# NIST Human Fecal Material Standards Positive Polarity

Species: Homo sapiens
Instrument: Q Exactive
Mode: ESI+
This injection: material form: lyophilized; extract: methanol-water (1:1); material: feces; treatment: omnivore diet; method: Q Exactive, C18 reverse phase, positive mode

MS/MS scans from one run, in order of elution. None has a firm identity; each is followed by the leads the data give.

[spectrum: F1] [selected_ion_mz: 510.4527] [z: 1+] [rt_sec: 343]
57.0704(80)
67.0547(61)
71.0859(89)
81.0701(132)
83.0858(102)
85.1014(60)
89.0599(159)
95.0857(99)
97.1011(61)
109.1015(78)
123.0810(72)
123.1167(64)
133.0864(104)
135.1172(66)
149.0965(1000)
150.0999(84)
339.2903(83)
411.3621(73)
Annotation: Low-mass fragments fit 149.0965 C10H13O+, 135.1172 C10H15+, 133.0864 C6H13O3+, 123.1167 C9H15+, 123.0810 C8H11O+, 109.1015 C8H13+, 97.1011 C7H13+, 95.0857 C7H11+, 89.0599 C4H9O2+, 85.1014 C6H13+, 83.0858 C6H11+, 81.0701 C6H9+, 71.0859 C5H11+, 67.0547 C5H7+, 57.0704 C4H9+. Commonly read as 89.0599 (polyethylene glycol unit), though other structures fit.

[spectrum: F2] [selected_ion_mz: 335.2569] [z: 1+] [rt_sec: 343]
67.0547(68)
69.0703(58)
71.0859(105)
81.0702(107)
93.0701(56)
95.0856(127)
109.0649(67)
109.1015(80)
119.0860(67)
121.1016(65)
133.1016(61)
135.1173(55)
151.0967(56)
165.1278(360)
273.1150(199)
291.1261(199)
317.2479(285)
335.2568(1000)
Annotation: Low-mass fragments fit 165.1278 C11H17O+, 135.1173 C10H15+, 133.1016 C10H13+, 121.1016 C9H13+, 119.0860 C9H11+, 109.1015 C8H13+, 109.0649 C7H9O+, 95.0856 C7H11+, 93.0701 C7H9+, 81.0702 C6H9+, 71.0859 C5H11+, 69.0703 C5H9+, 67.0547 C5H7+.

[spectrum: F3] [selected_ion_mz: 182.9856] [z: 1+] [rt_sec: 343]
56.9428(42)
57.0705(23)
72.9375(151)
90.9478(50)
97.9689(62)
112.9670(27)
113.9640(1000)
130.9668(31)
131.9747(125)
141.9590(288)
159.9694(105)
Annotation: Reads as inorganic or metal-containing ion.

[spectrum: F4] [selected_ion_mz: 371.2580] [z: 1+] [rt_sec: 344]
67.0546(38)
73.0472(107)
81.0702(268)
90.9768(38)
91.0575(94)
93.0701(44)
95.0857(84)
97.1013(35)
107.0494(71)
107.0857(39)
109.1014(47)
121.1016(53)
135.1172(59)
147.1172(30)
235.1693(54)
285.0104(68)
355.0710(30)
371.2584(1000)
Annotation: Best ion formula, uncertain: C24H35O3+.
Peaks: 67.0546 C5H7+ | 81.0702 C6H9+ | 93.0701 C7H9+ | 95.0857 C7H11+ | 97.1013 C7H13+ | 107.0494 C7H7O+ | 107.0857 C8H11+ | 109.1014 C8H13+ | 121.1016 C9H13+ | 135.1172 C10H15+ | 147.1172 C11H15+ | 235.1693 C15H23O2+ | 371.2584 C24H35O3+ precursor

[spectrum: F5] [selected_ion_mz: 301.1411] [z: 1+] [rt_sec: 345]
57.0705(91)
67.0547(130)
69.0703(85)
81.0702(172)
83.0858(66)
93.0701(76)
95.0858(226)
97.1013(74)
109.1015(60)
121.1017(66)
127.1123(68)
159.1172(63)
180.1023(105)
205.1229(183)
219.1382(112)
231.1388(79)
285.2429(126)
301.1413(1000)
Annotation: Best ion formula, uncertain: C16H22NaO4+.
Peaks: 57.0705 C4H9+ | 67.0547 C5H7+ | 69.0703 C5H9+ | 81.0702 C6H9+ | 83.0858 C6H11+ | 93.0701 C7H9+ | 95.0858 C7H11+ | 97.1013 C7H13+ | 109.1015 C8H13+ | 121.1017 C9H13+ | 127.1123 C8H15O+ | 159.1172 C12H15+ | 205.1229 C13H17O2+ loss of C3H5NaO2 | 219.1382 C14H19O2+ loss of C2H3NaO2 | 231.1388 C15H19O2+ loss of CH3NaO2 | 301.1413 C16H22NaO4+ precursor

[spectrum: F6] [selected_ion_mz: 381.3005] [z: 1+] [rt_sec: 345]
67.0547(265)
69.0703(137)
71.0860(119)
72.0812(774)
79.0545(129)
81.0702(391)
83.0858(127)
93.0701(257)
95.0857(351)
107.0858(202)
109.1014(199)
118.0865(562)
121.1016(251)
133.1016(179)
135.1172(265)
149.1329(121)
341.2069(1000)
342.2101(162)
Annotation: Low-mass fragments fit 149.1329 C11H17+, 135.1172 C10H15+, 133.1016 C10H13+, 121.1016 C9H13+, 118.0865 C5H12NO2+, 109.1014 C8H13+, 107.0858 C8H11+, 95.0857 C7H11+, 93.0701 C7H9+, 83.0858 C6H11+, 81.0702 C6H9+, 79.0545 C6H7+, 72.0812 C4H10N+, 71.0860 C5H11+, 69.0703 C5H9+, 67.0547 C5H7+.

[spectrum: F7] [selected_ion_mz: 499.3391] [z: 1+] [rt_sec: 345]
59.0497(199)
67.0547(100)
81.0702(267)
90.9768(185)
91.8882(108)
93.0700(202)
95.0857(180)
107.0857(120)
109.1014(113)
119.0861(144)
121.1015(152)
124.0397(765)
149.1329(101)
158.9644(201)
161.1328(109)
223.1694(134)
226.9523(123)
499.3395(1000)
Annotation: Low-mass fragments fit 161.1328 C12H17+, 149.1329 C11H17+, 124.0397 C6H6NO2+, 121.1015 C9H13+, 119.0861 C9H11+, 109.1014 C8H13+, 107.0857 C8H11+, 95.0857 C7H11+, 93.0700 C7H9+, 81.0702 C6H9+, 67.0547 C5H7+, 59.0497 C3H7O+.

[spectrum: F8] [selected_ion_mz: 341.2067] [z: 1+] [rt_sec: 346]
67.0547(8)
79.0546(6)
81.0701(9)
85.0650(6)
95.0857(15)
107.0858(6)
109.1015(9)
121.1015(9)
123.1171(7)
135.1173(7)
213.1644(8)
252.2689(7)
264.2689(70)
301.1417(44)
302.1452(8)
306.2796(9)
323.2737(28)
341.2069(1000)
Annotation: Low-mass fragments fit 135.1173 C10H15+, 123.1171 C9H15+, 121.1015 C9H13+, 109.1015 C8H13+, 107.0858 C8H11+, 95.0857 C7H11+, 85.0650 C5H9O+, 81.0701 C6H9+, 79.0546 C6H7+, 67.0547 C5H7+.

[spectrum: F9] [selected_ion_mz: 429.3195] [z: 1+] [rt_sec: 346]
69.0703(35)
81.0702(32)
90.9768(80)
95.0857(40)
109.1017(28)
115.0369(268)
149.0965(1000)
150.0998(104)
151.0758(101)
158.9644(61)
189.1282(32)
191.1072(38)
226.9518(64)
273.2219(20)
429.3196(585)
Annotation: Low-mass fragments fit 151.0758 C9H11O2+, 149.0965 C10H13O+.

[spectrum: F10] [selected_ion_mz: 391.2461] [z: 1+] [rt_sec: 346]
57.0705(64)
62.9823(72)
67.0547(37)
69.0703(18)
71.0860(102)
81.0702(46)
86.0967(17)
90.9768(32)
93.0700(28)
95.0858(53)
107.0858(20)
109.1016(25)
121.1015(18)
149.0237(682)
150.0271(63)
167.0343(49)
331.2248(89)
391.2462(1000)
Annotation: C21H36NaO5+; most likely C21H36O5 as [M+Na]+. No structure assigned. This scan alone may not settle the call.
Ranked candidates for C21H36O5 [M+Na]+: 1,2r-diacetoxy-4r-hydroxy-n-heptadeca-16-yne, C#CCCCCCCCCCCCC(O)CC(COC(C)=O)OC(C)=O: 0.08 | [(2R,4R)-2-acetyloxy-1-hydroxyheptadec-16-yn-4-yl] acetate, C#CCCCCCCCCCCCC(CC(CO)OC(C)=O)OC(C)=O: 0.08 | 1,4r-diacetoxy-2r-hydroxy-n-heptadec-16-yne, C#CCCCCCCCCCCCC(CC(O)COC(C)=O)OC(C)=O: 0.03 | none of these: 0.81
Peaks: 57.0705 C4H9+ | 67.0547 C5H7+ | 71.0860 C5H11+ | 81.0702 C6H9+ | 93.0700 C7H9+ | 95.0858 C7H11+ | 149.0237 C8H5O3+ | 167.0343 C8H7O4+ | 331.2248 C19H32NaO3+ loss of C2H4O2 | 391.2462 C21H36NaO5+ precursor

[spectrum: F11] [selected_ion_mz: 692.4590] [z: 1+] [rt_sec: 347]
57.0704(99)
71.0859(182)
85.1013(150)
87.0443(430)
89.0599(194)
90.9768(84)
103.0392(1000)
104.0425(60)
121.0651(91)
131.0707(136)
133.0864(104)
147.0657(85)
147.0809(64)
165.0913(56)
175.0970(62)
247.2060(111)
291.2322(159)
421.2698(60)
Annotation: [M+NH4]+ of C35H62O12; a weak lead is CCCCCCCCCc1ccc(OCCOCCOCCOCCOCCOCCOCCOCCOCCOCC(=O)O)cc1 or something close to it.
Ranked candidates for C35H62O12 [M+NH4]+: CCCCCCCCCc1ccc(OCCOCCOCCOCCOCCOCCOCCOCCOCCOCC(=O)O)cc1: 0.42 | CCC(C)CCC(CC)c1ccc(OCCOCCOCCOCCOCCOCCOCCOCCOCCOCC(=O)O)cc1: 0.06 | none of these: 0.52
Peaks: 57.0704 C4H9+ | 71.0859 C5H11+ | 85.1013 C6H13+ | 87.0443 C4H7O2+ | 89.0599 C4H9O2+ | 103.0392 C4H7O3+ | 121.0651 C8H9O+ | 131.0707 C6H11O3+ | 133.0864 C6H13O3+ | 147.0657 C6H11O4+ | 147.0809 C10H11O+ | 165.0913 C10H13O2+ | 175.0970 C8H15O4+ | 247.2060 C17H27O+ | 291.2322 C19H31O2+

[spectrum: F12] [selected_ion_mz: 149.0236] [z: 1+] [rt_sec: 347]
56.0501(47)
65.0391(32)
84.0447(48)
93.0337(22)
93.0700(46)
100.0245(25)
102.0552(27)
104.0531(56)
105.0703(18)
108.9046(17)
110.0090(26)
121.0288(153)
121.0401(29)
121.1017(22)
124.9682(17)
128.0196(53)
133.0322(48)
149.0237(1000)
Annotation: Ion formula C8H5O3+; adduct and structure open.

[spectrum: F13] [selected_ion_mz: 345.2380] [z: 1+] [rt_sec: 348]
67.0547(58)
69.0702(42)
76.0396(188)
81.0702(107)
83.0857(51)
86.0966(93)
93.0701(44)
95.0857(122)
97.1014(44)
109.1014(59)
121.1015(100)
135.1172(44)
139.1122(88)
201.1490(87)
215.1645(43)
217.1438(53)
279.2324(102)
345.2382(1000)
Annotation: Low-mass fragments fit 139.1122 C9H15O+, 135.1172 C10H15+, 121.1015 C9H13+, 109.1014 C8H13+, 97.1014 C7H13+, 95.0857 C7H11+, 93.0701 C7H9+, 86.0966 C5H12N+, 83.0857 C6H11+, 81.0702 C6H9+, 76.0396 C2H6NO2+, 69.0702 C5H9+, 67.0547 C5H7+. Commonly read as 86.0966 (leucine or isoleucine immonium), though other structures fit. Ranked ion formulas (unconfirmed): C17H33N2O5+ (90% of fragment height).

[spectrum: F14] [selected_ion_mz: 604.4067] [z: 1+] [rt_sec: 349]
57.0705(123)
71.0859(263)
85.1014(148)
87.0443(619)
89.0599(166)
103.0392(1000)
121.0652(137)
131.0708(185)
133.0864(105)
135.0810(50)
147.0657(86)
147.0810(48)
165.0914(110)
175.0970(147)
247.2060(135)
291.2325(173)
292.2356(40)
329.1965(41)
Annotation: [M+NH4]+ of C31H54O10; a weak lead is CCCCCCCCCc1ccc(OCCOCCOCCOCCOCCOCCOCCOCC(=O)O)cc1 or something close to it.
Ranked candidates for C31H54O10 [M+NH4]+: CCCCCCCCCc1ccc(OCCOCCOCCOCCOCCOCCOCCOCC(=O)O)cc1: 0.39 | CCC(C)CCC(CC)c1ccc(OCCOCCOCCOCCOCCOCCOCCOCC(=O)O)cc1: 0.05 | CCCCCCC(C)(C)c1ccc(OCCOCCOCCOCCOCCOCCOCCOCC(=O)O)cc1 (in silico): 0.03 | none of these: 0.53
Peaks: 57.0705 C4H9+ | 71.0859 C5H11+ | 85.1014 C6H13+ | 87.0443 C4H7O2+ | 89.0599 C4H9O2+ | 103.0392 C4H7O3+ | 121.0652 C8H9O+ | 131.0708 C6H11O3+ | 133.0864 C6H13O3+ | 135.0810 C9H11O+ | 147.0657 C6H11O4+ | 147.0810 C10H11O+ | 165.0914 C10H13O2+ | 175.0970 C8H15O4+ | 247.2060 C17H27O+ | 291.2325 C19H31O2+ | 329.1965 C17H29O6+

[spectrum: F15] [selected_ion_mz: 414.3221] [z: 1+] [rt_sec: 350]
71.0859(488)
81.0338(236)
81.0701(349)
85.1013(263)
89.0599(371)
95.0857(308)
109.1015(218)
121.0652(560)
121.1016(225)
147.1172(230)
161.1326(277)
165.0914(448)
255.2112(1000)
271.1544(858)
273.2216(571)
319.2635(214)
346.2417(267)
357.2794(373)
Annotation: Best ion formula, uncertain: C23H44NO5+.
Peaks: 71.0859 C5H11+ | 81.0338 C5H5O+ | 81.0701 C6H9+ | 85.1013 C6H13+ | 95.0857 C7H11+ | 109.1015 C8H13+ | 121.0652 C8H9O+ | 121.1016 C9H13+ | 147.1172 C11H15+ | 161.1326 C12H17+ | 165.0914 C10H13O2+ | 271.1544 C14H23O5+ | 319.2635 C21H35O2+ loss of C2H9NO3

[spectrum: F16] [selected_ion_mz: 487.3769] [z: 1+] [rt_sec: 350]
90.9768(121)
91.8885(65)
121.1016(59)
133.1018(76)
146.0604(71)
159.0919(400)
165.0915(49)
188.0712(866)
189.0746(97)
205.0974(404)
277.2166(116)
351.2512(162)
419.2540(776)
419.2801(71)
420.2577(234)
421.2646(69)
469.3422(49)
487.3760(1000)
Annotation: Low-mass fragments fit 165.0915 C10H13O2+, 159.0919 C10H11N2+, 133.1018 C10H13+, 121.1016 C9H13+. Commonly read as 159.0919 (tryptophan immonium), though other structures fit.

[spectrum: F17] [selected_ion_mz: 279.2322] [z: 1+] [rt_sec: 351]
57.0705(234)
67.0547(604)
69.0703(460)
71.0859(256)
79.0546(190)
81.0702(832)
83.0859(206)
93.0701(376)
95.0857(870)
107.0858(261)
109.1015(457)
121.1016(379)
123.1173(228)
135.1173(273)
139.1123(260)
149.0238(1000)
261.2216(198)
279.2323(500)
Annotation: Ion formula C18H31O2+; adduct and structure open.
Peaks: 57.0705 C4H9+ | 67.0547 C5H7+ | 69.0703 C5H9+ | 71.0859 C5H11+ | 79.0546 C6H7+ | 81.0702 C6H9+ | 83.0859 C6H11+ | 93.0701 C7H9+ | 95.0857 C7H11+ | 107.0858 C8H11+ | 109.1015 C8H13+ | 121.1016 C9H13+ | 123.1173 C9H15+ | 135.1173 C10H15+ | 139.1123 C9H15O+ | 261.2216 C18H29O+ loss of H2O | 279.2323 C18H31O2+ precursor

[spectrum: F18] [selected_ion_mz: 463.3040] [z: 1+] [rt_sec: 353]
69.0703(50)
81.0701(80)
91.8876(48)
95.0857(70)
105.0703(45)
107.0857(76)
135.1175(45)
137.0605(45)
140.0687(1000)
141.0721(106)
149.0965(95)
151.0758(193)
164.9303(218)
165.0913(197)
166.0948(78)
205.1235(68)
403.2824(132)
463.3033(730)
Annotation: Neutral losses: C2H4O2 to 403.2824. Low-mass fragments fit 151.0758 C9H11O2+, 149.0965 C10H13O+, 107.0857 C8H11+, 95.0857 C7H11+, 81.0701 C6H9+, 69.0703 C5H9+.

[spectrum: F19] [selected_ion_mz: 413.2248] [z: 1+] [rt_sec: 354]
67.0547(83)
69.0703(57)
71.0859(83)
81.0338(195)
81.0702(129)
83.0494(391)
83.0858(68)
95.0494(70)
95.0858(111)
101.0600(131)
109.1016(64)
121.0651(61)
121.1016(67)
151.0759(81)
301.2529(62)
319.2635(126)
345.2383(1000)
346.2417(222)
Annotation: Low-mass fragments fit 151.0759 C9H11O2+, 121.1016 C9H13+, 121.0651 C8H9O+, 109.1016 C8H13+, 101.0600 C5H9O2+, 95.0858 C7H11+, 95.0494 C6H7O+, 83.0858 C6H11+, 83.0494 C5H7O+, 81.0702 C6H9+, 81.0338 C5H5O+, 71.0859 C5H11+, 69.0703 C5H9+, 67.0547 C5H7+.

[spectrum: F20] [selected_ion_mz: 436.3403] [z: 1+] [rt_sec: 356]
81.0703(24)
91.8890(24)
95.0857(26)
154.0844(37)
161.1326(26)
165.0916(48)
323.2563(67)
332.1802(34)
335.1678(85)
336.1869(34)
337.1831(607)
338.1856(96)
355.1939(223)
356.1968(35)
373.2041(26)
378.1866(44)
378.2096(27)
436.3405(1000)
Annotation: Best ion formula, uncertain: C24H47NNaO4+.

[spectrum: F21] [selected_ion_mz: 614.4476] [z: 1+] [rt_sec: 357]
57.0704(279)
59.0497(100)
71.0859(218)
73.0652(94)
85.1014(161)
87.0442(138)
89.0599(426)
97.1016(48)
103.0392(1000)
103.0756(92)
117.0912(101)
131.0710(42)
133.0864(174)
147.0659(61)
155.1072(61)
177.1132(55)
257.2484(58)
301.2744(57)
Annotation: [M+NH4]+ of C30H60O11; probably CCCCCCCCCCCCOCCOCCOCCOCCOCCOCCOCCOCCOCC(=O)O or a near isomer.
Ranked candidates for C30H60O11 [M+NH4]+: CCCCCCCCCCCCOCCOCCOCCOCCOCCOCCOCCOCCOCC(=O)O: 0.72 | none of these: 0.28
Peaks: 57.0704 C4H9+ | 59.0497 C3H7O+ | 71.0859 C5H11+ | 73.0652 C4H9O+ | 85.1014 C6H13+ | 87.0442 C4H7O2+ | 89.0599 C4H9O2+ | 97.1016 C7H13+ | 103.0392 C4H7O3+ | 103.0756 C5H11O2+ | 117.0912 C6H13O2+ | 131.0710 C6H11O3+ | 133.0864 C6H13O3+ | 147.0659 C6H11O4+ | 155.1072 C9H15O2+ | 177.1132 C8H17O4+ | 257.2484 C16H33O2+ | 301.2744 C18H37O3+

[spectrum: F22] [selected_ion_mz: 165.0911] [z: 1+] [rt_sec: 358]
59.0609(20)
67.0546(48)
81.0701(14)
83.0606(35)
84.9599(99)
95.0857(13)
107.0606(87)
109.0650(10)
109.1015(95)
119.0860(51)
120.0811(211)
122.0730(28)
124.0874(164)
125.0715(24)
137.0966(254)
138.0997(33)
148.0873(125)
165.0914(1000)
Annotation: Neutral losses: CO to 137.0966, CH2O2 to 119.0860. Low-mass fragments fit 148.0873 C8H10N3+, 137.0966 C9H13O+, 125.0715 C6H9N2O+, 124.0874 C6H10N3+, 120.0811 C8H10N+, 119.0860 C9H11+, 109.1015 C8H13+, 107.0606 C6H7N2+, 95.0857 C7H11+, 81.0701 C6H9+, 67.0546 C5H7+, 59.0609 C2H7N2+. Commonly read as 120.0811 (phenylalanine immonium), though other structures fit.

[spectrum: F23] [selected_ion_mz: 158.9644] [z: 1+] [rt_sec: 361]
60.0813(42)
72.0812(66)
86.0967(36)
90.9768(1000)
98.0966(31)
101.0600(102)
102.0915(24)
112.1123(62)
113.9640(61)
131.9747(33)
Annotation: No annotation.

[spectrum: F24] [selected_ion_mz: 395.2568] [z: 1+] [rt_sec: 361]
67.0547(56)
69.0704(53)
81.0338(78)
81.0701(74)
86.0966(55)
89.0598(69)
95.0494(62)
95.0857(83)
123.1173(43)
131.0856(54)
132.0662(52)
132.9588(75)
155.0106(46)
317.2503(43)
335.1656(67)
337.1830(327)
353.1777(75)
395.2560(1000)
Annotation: Low-mass fragments fit 132.0662 C5H10NO3+, 131.0856 C10H11+, 123.1173 C9H15+, 95.0857 C7H11+, 95.0494 C6H7O+, 89.0598 C4H9O2+, 86.0966 C5H12N+, 81.0701 C6H9+, 81.0338 C5H5O+, 69.0704 C5H9+, 67.0547 C5H7+. Commonly read as 89.0598 (polyethylene glycol unit), 86.0966 (leucine or isoleucine immonium), though other structures fit.

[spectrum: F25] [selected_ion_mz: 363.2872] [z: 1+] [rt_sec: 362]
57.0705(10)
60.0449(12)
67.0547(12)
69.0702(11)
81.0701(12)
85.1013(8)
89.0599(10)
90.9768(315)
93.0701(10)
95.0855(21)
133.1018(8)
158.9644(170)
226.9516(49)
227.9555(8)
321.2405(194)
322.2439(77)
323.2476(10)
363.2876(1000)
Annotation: C21H40NaO3+; most likely C21H40O3 as [M+Na]+. No structure assigned.
